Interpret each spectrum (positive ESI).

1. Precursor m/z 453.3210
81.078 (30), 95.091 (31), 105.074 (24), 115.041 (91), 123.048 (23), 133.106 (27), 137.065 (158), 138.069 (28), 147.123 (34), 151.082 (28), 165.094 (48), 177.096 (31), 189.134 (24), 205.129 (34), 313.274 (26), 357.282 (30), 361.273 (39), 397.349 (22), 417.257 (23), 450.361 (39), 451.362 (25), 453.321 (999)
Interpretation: Composition C24H46NaO6+; not identified further. A better scan would help confirm this. tR 6.9 min.

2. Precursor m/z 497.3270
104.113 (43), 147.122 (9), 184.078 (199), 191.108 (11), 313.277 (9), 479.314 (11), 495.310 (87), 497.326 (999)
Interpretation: Tentative composition C29H46NaO5+. A better scan would help confirm this. tR 6.9 min.

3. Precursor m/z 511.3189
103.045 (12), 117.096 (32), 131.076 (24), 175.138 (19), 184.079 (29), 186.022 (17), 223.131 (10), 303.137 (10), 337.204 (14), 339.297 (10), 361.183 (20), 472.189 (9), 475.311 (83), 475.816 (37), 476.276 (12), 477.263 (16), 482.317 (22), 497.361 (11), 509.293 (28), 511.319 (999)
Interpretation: Composition C26H49NaO6P+; not identified further. Another ion of the same compound would help confirm this. tR 6.9 min.

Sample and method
Organism: Mus musculus
Mass spectrometer: impact
Latitude and longitude as deposited: 32.84 N, 117.26 W
Health: Chagas disease (infected)
Time: day 35 post-infection
Infection phase: post
Treatment: Trypanosoma cruzi infection (CL+Luc)
Material: feces
Method: LC-MS C18 positive ESI, maXis Impact
Extract: 50% methanol
